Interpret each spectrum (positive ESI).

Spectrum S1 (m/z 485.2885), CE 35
(71.0851, 183) [C5H11+]; (73.0281, 118) [C3H5O2+]; (85.1008, 144) [C6H13+]; (87.0436, 155) [C4H7O2+]; (89.0592, 879); (90.0626, 166); (91.0538, 136) [C7H7+]; (133.0852, 481); (133.1005, 1000) [C10H13+]; (134.0887, 163); (144.9181, 68); (177.1115, 244); (178.1140, 73); (199.1246, 90)
ID: Tentatively CCCc1ccc(C2OC(C(O)CO)C3OC(c4ccc(CCC)cc4)OC(CCC)C3O2)cc1 (C29H40O6, [M+H]+). Likely class: Benzene and substituted derivatives. Confidence 0.65. The spectrum may be mixed. Eluted at 110 s.
Ranked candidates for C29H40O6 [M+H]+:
- 65% CCCc1ccc(C2OC(C(O)CO)C3OC(c4ccc(CCC)cc4)OC(CCC)C3O2)cc1
- 35% something else

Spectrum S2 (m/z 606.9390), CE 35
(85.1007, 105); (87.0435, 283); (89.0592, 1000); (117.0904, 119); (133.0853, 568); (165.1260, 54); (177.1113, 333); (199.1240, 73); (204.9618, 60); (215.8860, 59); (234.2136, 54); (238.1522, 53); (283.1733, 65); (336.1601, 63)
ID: No formula scored well. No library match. The spectrum may be mixed. Eluted at 111 s.

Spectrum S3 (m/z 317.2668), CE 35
(60.9926, 357) [CHO3+]; (69.0694, 1000) [C5H9+]; (83.0850, 957) [C6H11+]; (87.9865, 313); (93.0692, 412) [C7H9+]; (95.0851, 554) [C7H11+]; (97.1006, 558) [C7H13+]; (111.1164, 401) [C8H15+]; (180.9108, 351); (187.1666, 342); (245.2253, 667) [C18H29+ loss of H8O4]; (263.2365, 397) [C18H31O+ loss of 3 H2O]; (289.9005, 450)
ID: C18H37O4+; most likely C18H36O4 as [M+H]+. No structure assigned. Likely class: Fatty Acyls. Confidence 0.88. Eluted at 112 s.
Ranked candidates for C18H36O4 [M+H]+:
- 18% 9,10-Dihydroxystearic acid, CCCCCCCCC(O)C(O)CCCCCCCC(=O)O
- 3% 12,18-dihydroxyoctadecanoate, O=C(O)CCCCCCCCCCC(O)CCCCCCO
- 79% something else

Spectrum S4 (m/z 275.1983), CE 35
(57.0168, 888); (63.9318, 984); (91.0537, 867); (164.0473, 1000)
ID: Tentative composition C18H27O2+. This scan alone may not settle the call. Much of the strong signal is not assigned to this ion. Eluted at 112 s.

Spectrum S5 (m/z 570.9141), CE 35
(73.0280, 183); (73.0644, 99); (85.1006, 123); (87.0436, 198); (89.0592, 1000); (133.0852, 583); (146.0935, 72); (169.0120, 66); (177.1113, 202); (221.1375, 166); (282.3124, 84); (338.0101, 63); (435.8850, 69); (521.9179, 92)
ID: No formula scored well. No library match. Eluted at 112 s.

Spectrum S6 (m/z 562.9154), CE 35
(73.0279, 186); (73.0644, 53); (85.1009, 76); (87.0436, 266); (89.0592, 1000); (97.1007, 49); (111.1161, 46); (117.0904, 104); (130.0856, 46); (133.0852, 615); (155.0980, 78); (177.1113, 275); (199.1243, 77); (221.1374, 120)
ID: No formula scored well. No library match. The spectrum may be mixed. Eluted at 113 s.

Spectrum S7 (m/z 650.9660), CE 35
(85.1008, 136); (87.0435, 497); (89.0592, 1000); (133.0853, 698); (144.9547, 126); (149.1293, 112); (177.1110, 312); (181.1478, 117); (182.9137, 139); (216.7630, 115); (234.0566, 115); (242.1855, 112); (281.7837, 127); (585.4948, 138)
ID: No formula scored well. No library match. The spectrum may be mixed. Eluted at 114 s.

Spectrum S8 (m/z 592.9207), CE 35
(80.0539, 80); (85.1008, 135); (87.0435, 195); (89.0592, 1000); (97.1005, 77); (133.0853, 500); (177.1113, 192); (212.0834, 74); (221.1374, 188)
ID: No formula scored well. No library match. The spectrum may be mixed. Eluted at 114 s.

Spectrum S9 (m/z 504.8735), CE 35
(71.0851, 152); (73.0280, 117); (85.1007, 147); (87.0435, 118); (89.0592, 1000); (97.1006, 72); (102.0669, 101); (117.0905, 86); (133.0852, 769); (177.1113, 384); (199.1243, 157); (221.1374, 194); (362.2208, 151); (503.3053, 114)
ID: No formula scored well. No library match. The spectrum may be mixed. Eluted at 114 s.

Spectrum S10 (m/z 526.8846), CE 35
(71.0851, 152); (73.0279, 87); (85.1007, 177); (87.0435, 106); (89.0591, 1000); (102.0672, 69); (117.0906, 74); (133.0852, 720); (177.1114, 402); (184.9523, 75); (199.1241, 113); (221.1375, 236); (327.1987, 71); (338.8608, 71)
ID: No formula scored well. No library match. The spectrum may be mixed. Eluted at 117 s.

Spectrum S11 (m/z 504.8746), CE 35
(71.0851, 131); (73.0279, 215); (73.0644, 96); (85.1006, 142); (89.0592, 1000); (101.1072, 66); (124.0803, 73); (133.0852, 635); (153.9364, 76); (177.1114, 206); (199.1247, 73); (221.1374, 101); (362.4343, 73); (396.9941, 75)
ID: No formula scored well. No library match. The spectrum may be mixed. Eluted at 117 s.

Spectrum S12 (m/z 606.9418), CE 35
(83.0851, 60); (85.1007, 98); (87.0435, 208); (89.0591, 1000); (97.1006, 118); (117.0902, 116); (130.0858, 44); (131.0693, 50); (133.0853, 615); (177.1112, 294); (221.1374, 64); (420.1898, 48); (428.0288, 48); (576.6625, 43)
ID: No formula scored well. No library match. Eluted at 120 s.

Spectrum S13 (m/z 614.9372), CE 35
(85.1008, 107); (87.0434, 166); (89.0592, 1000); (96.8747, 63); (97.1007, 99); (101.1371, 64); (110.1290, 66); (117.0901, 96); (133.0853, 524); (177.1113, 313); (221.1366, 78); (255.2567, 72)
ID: No formula scored well. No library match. The spectrum may be mixed. Eluted at 121 s.

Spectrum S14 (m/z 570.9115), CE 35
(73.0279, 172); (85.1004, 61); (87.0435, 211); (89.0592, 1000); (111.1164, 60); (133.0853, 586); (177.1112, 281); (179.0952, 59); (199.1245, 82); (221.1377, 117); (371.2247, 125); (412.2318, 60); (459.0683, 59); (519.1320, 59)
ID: No formula scored well. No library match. Eluted at 121 s.

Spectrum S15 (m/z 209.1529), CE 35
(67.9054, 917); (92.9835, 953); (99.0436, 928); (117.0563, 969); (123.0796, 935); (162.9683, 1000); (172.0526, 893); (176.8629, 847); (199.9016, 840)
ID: C13H21O2+; most likely C13H20O2 as [M+H]+. No structure assigned. Much of the strong signal is not assigned to this ion. Eluted at 122 s.

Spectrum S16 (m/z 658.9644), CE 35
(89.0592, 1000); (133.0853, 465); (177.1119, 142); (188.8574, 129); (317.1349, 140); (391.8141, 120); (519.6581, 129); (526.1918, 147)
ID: No formula scored well. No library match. Eluted at 125 s.

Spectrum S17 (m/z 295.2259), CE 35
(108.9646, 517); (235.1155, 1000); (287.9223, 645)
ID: Ion formula C18H31O3+; adduct and structure open. This scan alone may not settle the call. Much of the strong signal is not assigned to this ion. Eluted at 131 s.

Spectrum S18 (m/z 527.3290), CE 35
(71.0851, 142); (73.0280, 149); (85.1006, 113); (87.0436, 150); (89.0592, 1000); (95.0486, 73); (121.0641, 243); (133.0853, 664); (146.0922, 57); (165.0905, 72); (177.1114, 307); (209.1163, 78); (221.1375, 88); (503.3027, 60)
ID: No formula scored well. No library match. The spectrum may be mixed. Eluted at 133 s.

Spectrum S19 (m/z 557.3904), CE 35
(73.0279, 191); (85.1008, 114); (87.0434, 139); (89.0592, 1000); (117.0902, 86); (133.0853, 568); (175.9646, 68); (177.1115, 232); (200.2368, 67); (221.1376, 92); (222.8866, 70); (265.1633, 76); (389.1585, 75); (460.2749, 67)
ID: No formula scored well. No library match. The spectrum may be mixed. Eluted at 133 s.

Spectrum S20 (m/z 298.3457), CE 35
(57.0695, 26) [C4H9+]; (70.0609, 9); (70.0649, 8); (71.0851, 11) [C5H11+]; (72.0804, 18) [C4H10N+]; (74.0959, 116) [C4H12N+]; (87.0435, 17); (120.1270, 8); (121.0068, 8); (126.9160, 9); (175.0959, 9); (191.0799, 8); (226.0540, 8); (298.3456, 1000) [C20H44N+ precursor]
ID: Likely Ethyl-hexadecyl-dimethylammonium, CCCCCCCCCCCCCCCC[N+](C)(C)CC or a close isomer (C20H44N, [M]+). Likely class: Organonitrogen compounds. Confidence 0.78. Eluted at 135 s.
Ranked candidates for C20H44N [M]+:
- 78% Ethyl-hexadecyl-dimethylammonium, CCCCCCCCCCCCCCCC[N+](C)(C)CC
- 22% something else

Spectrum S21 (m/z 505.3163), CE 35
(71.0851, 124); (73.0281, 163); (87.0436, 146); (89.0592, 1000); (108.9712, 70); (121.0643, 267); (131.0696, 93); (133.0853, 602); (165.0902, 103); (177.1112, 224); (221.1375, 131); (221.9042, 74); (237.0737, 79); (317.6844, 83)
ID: No formula scored well. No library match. The spectrum may be mixed. Eluted at 136 s.

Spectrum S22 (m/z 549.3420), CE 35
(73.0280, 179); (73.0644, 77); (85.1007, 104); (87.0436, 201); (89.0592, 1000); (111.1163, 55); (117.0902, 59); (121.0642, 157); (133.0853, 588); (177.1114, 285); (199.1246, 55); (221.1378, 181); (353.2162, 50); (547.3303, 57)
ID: Tentative formulas, best first: C31H49O8+ (79% of fragment height). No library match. The spectrum may be mixed. Eluted at 136 s.

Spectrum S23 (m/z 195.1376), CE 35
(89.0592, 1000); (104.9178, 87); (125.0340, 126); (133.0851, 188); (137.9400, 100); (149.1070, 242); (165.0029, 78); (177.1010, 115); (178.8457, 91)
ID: C12H19O2+; most likely C12H18O2 as [M+H]+. No structure assigned. Confidence 0.73. Eluted at 136 s.
Ranked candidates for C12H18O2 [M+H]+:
- 31% C=C(C)C1CC=C(C)C(OC(C)=O)C1
- 9% Myrtenyl acetate, CC(=O)OCC1=CCC2CC1C2(C)C
- 3% (4-prop-1-en-2-ylcyclohexen-1-yl)methyl acetate, C=C(C)C1CC=C(COC(C)=O)CC1
- 57% something else

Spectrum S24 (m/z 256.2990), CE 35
(58.0648, 941) [C3H8N+ loss of C14H30]; (72.0804, 1000) [C4H10N+ loss of C13H28]; (86.0959, 489) [C5H12N+ loss of C12H26]; (118.9099, 232); (125.9143, 232); (128.0701, 686); (177.9037, 241); (178.9957, 233); (196.1292, 228)
ID: Tentative composition C17H38N+. Likely class: Organonitrogen compounds. Confidence 0.85. Eluted at 137 s.
Ranked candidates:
- 30% Trimethyltetradecylammonium, CCCCCCCCCCCCCC[N+](C)(C)C as [M]+
- 5% 2,3,3-triethyl-N,N-dipropylpentan-1-amine, CCCN(CCC)CC(CC)C(CC)(CC)CC as [M+H]+
- 4% octyl(tripropyl)azanium, CCCCCCCC[N+](CCC)(CCC)CCC as [M]+
- 3% ethyl(tripentyl)azanium, CCCCC[N+](CC)(CCCCC)CCCCC as [M]+
- 58% something else

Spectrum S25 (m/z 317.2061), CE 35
(69.0864, 464); (73.9748, 490); (192.9683, 507); (236.1265, 531) [C13H18NO3+ loss of C2H11NO2]; (254.1377, 1000) [C13H20NO4+ loss of C2H9NO]; (275.1944, 488) [C13H27N2O4+ loss of C2H2O]
ID: Tentative composition C15H29N2O5+. This scan alone may not settle the call. Confidence 0.78. Eluted at 137 s.

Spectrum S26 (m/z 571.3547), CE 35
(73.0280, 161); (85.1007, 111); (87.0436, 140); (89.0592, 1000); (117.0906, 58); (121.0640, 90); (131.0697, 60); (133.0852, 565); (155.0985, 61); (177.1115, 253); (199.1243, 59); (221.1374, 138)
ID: No formula scored well. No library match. Eluted at 138 s.

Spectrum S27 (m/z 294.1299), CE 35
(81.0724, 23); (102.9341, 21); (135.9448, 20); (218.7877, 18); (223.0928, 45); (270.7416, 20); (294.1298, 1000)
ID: Tentative composition C13H21NNaO5+. This scan alone may not settle the call. Eluted at 140 s.

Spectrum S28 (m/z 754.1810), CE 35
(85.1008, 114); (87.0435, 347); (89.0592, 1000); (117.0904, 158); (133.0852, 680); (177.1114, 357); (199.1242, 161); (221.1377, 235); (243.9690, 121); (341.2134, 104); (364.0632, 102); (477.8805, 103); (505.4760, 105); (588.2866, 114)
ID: No formula scored well. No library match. The spectrum may be mixed. Eluted at 143 s.

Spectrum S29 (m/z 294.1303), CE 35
(79.9340, 21); (223.0928, 50) [C10H16NaO4+ loss of C3H5NO]; (294.1298, 1000) [C13H21NNaO5+ precursor]
ID: Tentative composition C13H21NNaO5+. This scan alone may not settle the call. Confidence 0.70. Eluted at 143 s.

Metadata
Organism: Homo sapiens
MS platform: Obitrap ID-X Tribrid
Clinical group: deceased body donor
Decomposition stage: Skeletonised
Method: HILIC, positive ESI, metabolomics
Time: 834 days post-mortem
Material: tibial bone
Dataset: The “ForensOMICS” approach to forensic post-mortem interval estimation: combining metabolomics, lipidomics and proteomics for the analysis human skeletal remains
